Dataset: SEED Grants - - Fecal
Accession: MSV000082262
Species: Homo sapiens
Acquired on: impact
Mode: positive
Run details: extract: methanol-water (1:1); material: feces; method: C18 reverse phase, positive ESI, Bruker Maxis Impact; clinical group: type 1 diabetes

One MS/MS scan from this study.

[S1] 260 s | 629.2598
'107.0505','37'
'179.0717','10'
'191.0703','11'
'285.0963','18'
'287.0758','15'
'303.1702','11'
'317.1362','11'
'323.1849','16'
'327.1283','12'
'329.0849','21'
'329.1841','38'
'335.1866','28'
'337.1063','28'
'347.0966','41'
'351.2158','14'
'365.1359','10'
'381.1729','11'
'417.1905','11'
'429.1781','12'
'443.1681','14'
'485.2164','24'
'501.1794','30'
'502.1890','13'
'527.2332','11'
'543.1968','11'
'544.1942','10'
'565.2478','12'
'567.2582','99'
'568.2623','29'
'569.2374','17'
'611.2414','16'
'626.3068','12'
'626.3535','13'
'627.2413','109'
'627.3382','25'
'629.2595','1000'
Neutral losses: C2H4O2 to 569.2374, CH2O2 + H2O to 565.2478. Ranked ion formulas (unconfirmed): C33H41O12+, score 0.23. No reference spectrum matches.
